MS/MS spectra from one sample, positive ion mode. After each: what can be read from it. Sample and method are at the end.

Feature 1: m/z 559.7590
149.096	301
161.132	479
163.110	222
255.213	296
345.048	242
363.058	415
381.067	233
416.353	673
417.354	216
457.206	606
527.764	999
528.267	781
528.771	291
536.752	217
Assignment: Fragments with one fitting formula: 161.132 C12H17+, 149.096 C10H13O+. Retention time: 2.8 min.

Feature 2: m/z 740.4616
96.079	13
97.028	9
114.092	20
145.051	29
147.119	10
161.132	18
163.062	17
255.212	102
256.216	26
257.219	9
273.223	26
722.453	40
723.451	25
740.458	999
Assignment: Fragments with one fitting formula: 161.132 C12H17+, 114.092 C6H12NO+. Retention time: 2.9 min.

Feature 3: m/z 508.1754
225.066	128	C13H9N2O2+
239.079	123	C11H13NO5+•
251.081	95	C15H11N2O2+
255.079	100
256.084	104	C14H12N2O3+•
263.089	141	C12H13N3O4+•
265.061	106	C15H9N2O3+
281.096	162
291.075	245	C17H11N2O3+
299.106	307	C21H15O2+
309.089	999	C17H13N2O4+
310.089	222
327.097	300	C17H15N2O5+
490.166	152
Assignment: Ion C26H26N3O8+, likely [M+H]+ of C26H25N3O8; structure open. A better scan would help confirm this. Retention time: 3.0 min.

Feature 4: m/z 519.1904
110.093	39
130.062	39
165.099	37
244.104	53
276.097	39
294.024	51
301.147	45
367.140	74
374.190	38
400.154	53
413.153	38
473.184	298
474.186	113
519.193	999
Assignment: Losses from the precursor: CH2O2 to 473.184. Retention time: 3.2 min.

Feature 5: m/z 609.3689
136.066	36
137.056	36
166.088	47
180.105	102
303.150	35
359.198	588	C20H27N2O4+
360.201	176
483.168	51
484.207	41
484.279	999	C27H38N3O5+
485.284	300
486.282	38
607.203	37
609.362	562	C34H49N4O6+ (precursor)
Assignment: Ion formula probably C34H49N4O6+. Retention time: 3.5 min.

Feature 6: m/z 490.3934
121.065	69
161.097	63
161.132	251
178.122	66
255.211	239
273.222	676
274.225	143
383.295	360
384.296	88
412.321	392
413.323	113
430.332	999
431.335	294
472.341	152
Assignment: Tentative formulas, best first: C30H52NO4+ 0.13. Fragments with one fitting formula: 161.132 C12H17+, 121.065 C8H9O+. Retention time: 3.9 min.

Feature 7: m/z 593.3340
177.053	58
180.103	693
181.107	93
197.141	52
273.156	49	C11H21N4O4+
295.099	95
300.185	60
301.155	999	C17H21N2O3+
302.156	262
303.170	109	C17H23N2O3+
343.170	60	C24H23O2+
345.177	88	C14H25N4O6+
365.141	53
466.228	57
Assignment: Ion C33H45N4O6+, likely [M+H]+ of C33H44N4O6; structure open. Class: Tetrapyrroles and derivatives. Retention time: 4.3 min.
Structure candidates for C33H44N4O6 [M+H]+, most likely first: 0.46 Urobilinogen, CCC1=C(C)C(Cc2[nH]c(Cc3[nH]c(CC4NC(=O)C(C)=C4CC)c(C)c3CCC(=O)O)c(CCC(=O)O)c2C)NC1=O; 0.05 CCC1=C(C)C(Cc2[nH]c(Cc3[nH]c(C=C4NC(O)C(C)C4CC)c(C)c3CCC(=O)O)c(CCC(=O)O)c2C)=NC1=O; 0.05 CCC1=C(C)C(Cc2[nH]c(Cc3[nH]c(C=C4NC(=O)C(C)C4CC)c(C)c3CCC(O)O)c(CCC(=O)O)c2C)=NC1=O; 0.03 C=CC1=C(C)C(Cc2[nH]c(Cc3[nH]c(C=C4NC(=O)C(C)C4CC)c(C)c3CCC(O)O)c(CCC(=O)O)c2C)NC1=O; 0.41 none of these

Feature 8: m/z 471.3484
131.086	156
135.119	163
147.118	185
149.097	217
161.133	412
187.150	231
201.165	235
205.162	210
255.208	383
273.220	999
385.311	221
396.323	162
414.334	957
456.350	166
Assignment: Ion formula probably C30H47O4+. Another ion of the same compound would help confirm this. Retention time: 4.5 min.

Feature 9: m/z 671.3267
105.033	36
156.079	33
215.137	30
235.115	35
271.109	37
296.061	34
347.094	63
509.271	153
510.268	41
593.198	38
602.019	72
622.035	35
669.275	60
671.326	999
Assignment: Ion formula probably C31H52NaO14+. Retention time: 4.8 min.

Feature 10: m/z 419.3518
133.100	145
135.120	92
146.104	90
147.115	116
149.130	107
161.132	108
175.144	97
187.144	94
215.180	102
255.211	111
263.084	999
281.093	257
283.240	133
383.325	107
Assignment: Ion formula probably C27H47O3+. A better scan would help confirm this. Much of the strong signal is not assigned to this ion. Retention time: 5.0 min.

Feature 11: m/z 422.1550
201.083	53	C12H10FN2+
242.109	63	C14H13FN3+
243.115	32
256.124	86	C15H15FN3+
257.133	40
270.140	999	C16H17FN3+
271.143	171
282.139	45	C17H17FN3+
284.156	228	C17H19FN3+
285.159	44
342.163	79
343.169	36
344.175	117	C19H24N2O4+•
422.152	384	C20H25FN3O4S+ (precursor)
Assignment: Tentatively CC(C)c1nc(N(C)S(C)(=O)=O)nc(-c2ccc(F)cc2)c1C=CC1OCCO1 or a related isomer (C20H24FN3O4S, [M+H]+). Retention time: 6.0 min.

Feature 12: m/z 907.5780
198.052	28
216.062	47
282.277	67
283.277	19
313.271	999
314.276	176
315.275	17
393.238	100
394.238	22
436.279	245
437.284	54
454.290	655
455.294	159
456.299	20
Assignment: Composition C42H89N2O14P2+; not identified further. Retention time: 7.0 min.

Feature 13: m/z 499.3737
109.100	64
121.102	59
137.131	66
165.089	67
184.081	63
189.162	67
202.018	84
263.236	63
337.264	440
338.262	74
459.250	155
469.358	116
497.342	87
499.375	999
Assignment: Fragments with one fitting formula: 121.102 C9H13+, 109.100 C8H13+. Retention time: 7.3 min.

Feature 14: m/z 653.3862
95.082	10
155.067	10	C6H12NaO3+
156.043	8
223.146	8
257.097	12	C19H13O+
288.138	9
345.154	12
395.263	8	C19H39O8+
567.273	18
595.284	9
595.379	69	C31H56NaO9+
596.394	14	C33H56O9+•
651.379	10
653.385	999
Assignment: Ion formula probably C33H58NaO11+. Another ion of the same compound would help confirm this. Retention time: 8.4 min.

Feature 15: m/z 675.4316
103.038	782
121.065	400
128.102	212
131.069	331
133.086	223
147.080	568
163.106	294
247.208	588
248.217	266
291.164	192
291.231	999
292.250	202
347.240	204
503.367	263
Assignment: Fragments with one fitting formula: 133.086 C6H13O3+. Often a marker: 133.086 (polyethylene glycol unit); isomers are possible. Retention time: 8.5 min.

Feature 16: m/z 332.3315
91.054	514	C7H7+
92.064	38
119.085	89	C9H11+
120.088	39
126.062	36
151.074	75
204.187	35
219.208	40
240.268	999	C16H34N+
241.273	203
242.858	33
290.263	34
312.339	34
332.331	505	C23H42N+ (precursor)
Assignment: Tentatively Benzyl-dimethyl-tetradecylammonium, CCCCCCCCCCCCCC[N+](C)(C)Cc1ccccc1 or a related isomer (C23H42N, [M]+). A better scan would help confirm this. Retention time: 8.7 min.
Structure candidates for C23H42N [M]+, most likely first: 0.26 Benzyl-dimethyl-tetradecylammonium, CCCCCCCCCCCCCC[N+](C)(C)Cc1ccccc1; 0.74 none of these

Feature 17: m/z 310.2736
96.048	123
110.063	271
111.062	57
137.021	68
138.091	74	C8H12NO+
200.863	57
204.882	78
205.154	58
209.054	54
251.175	56
264.048	57
264.268	261	C18H34N+
292.264	999	C19H34NO+
293.264	219
Assignment: Ion formula probably C19H36NO2+. Retention time: 8.7 min.

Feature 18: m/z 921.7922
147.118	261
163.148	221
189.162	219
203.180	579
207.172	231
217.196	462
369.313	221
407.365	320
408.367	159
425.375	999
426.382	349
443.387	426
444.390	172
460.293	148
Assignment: Composition C60H105O6+; not identified further. A better scan would help confirm this. Retention time: 10.4 min.

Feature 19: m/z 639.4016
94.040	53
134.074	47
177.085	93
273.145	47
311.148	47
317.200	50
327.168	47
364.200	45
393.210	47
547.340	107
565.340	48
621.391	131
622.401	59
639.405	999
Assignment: Losses from the precursor: H2O to 621.391. Fragments with one fitting formula: 94.040 C4H4N3+. Retention time: 10.5 min.

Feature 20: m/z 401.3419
109.066	119	C7H9O+
115.964	223
117.959	85
131.974	79
133.974	152
135.083	74
137.060	999	C8H9O2+
138.065	155
148.964	85
151.075	129	C9H11O2+
163.075	189	C10H11O2+
177.091	388	C11H13O2+
191.111	176
395.960	97
Assignment: Ion C27H45O2+, likely [M+H]+ of C27H44O2; structure open. Retention time: 11.5 min.
Structure candidates for C27H44O2 [M+H]+, most likely first: 0.14 CC(=CCCC(C)CCCC1(C)CCc2cc(O)cc(C)c2O1)CCCC(C)C; 0.13 CC(C)=CCCC(C)CCCC(C)CCCC1(C)CCc2cc(O)cc(C)c2O1; 0.07 CC(=CCCC1(C)CCc2cc(O)cc(C)c2O1)CCCC(C)CCCC(C)C; 0.66 none of these

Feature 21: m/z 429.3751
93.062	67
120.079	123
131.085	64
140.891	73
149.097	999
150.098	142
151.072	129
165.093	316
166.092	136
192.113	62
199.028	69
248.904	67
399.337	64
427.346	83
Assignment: Fragments with one fitting formula: 149.097 C10H13O+, 131.085 C10H11+. Retention time: 11.9 min.

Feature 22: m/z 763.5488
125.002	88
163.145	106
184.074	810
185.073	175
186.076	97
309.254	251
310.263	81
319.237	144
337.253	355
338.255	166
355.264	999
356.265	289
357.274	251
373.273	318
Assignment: Unassigned. Retention time: 12.5 min.

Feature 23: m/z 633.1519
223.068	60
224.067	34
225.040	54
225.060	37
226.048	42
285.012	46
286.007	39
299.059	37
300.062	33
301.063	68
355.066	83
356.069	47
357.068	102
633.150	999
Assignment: No confident match or formula. Retention time: 13.2 min.

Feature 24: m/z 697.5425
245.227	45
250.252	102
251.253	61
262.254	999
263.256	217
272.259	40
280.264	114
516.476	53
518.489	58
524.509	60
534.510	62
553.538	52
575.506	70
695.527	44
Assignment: Ion C40H74NO8+, likely [M+H]+ of C40H73NO8; structure open. The selected precursor is its M+1 isotope peak. Retention time: 14.2 min.

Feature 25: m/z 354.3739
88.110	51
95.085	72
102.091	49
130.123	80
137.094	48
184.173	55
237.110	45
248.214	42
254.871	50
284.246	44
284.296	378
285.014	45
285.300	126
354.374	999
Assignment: Ion C23H48NO+, likely [M+H]+ of C23H47NO; structure open. Retention time: 14.5 min.

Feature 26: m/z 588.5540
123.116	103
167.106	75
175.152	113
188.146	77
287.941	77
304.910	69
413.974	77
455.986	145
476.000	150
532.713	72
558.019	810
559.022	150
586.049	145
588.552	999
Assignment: Fragments with one fitting formula: 123.116 C9H15+. Retention time: 15.0 min.

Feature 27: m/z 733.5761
135.119	100
149.132	96	C11H17+
163.148	90	C12H19+
195.140	171
221.153	97	C14H21O2+
235.168	75	C15H23O2+
249.183	75
275.205	80
323.277	77
339.267	101	C24H35O+
357.279	999	C24H37O2+
358.283	284
359.294	360	C24H39O2+
360.300	104
Assignment: Ion formula probably C48H77O5+. Retention time: 15.2 min.
Structure candidates, most likely first: 0.09 CCC=CCC=CCC=CCC=CCC=CCCCCCCCC(=O)OC1CCC2(C)C(CCC3C2CC(O)C2(C)C(C(C)CCC(=O)O)CCC32)C1 as [M+H]+; 0.08 CC(CCC(=O)O)C1CCC2C3CCC4CC(OC(=O)CCC(C)C5CCC6C7CCC8CC(O)CCC8(C)C7CC(O)C56C)CCC4(C)C3CCC12C as [M+H-H2O]+; 0.05 CC(CCC(=O)OC1CCC2(C)C(C1)CC(O)C1C2CCC2(C)C(C(C)CCC(=O)O)CCC12)C1CCC2C3C(O)CC4CCCCC4(C)C3CCC12C as [M+H-H2O]+; 0.05 CC(CCC(=O)OC1CCC2(C)C(CCC3C2CC(O)C2(C)C(C(C)CCC(=O)O)CCC32)C1)C1CCC2C3CCC4CC(O)CCC4(C)C3CCC12C as [M+H-H2O]+; 0.04 CC(CCC(=O)OC1CCC2(C)C(C1)CC(O)C1C2CCC2(C)C(C(C)CCC(=O)O)CCC12)C1CCC2C3CCC4CC(O)CCC4(C)C3CCC12C as [M+H-H2O]+ (in silico); 0.69 none of these

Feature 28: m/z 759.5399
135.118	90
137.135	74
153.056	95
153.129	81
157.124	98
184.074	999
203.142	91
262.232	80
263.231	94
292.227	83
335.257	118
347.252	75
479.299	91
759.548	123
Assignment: Fragments with one fitting formula: 153.056 C8H9O3+, 135.118 C10H15+. Retention time: 15.3 min.

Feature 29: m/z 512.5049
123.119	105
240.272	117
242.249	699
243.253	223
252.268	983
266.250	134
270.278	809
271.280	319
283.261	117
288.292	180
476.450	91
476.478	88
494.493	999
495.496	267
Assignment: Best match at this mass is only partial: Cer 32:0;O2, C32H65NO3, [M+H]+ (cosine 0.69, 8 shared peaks). Tentative formulas, best first: C32H66NO3+ 0.91. Top candidate: [M+H]+ of C32H65NO3. Assuming C32H66NO3+: peaks explained: 494.493 C32H64NO2+, 270.278 C17H36NO+, 252.268 C17H34N+, 242.249 C15H32NO+. Losses from the precursor: H2O to 494.493. Retention time: 16.0 min.

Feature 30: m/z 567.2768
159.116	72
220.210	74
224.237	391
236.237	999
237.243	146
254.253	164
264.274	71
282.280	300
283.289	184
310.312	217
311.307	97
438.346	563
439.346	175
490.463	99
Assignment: Ion formula probably C27H44NaO11+. This spectrum alone may not be enough to confirm it. Much of the strong signal is not assigned to this ion. Retention time: 16.1 min.

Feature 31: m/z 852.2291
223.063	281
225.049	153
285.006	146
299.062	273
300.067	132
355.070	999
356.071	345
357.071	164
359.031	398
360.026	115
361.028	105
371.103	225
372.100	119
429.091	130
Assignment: Likely siloxane background ion. Retention time: 16.3 min.

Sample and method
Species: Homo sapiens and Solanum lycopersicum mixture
Instrument: maXis
Study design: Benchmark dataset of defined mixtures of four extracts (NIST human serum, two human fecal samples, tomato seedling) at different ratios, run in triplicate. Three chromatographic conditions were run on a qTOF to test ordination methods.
Material: mixture of human serum (NIST SRM 1950), human fecal extracts and tomato seedling extract
Serum percent: 0
Extract: 70/30 methanol/water, SPE Oasis HLB
Project: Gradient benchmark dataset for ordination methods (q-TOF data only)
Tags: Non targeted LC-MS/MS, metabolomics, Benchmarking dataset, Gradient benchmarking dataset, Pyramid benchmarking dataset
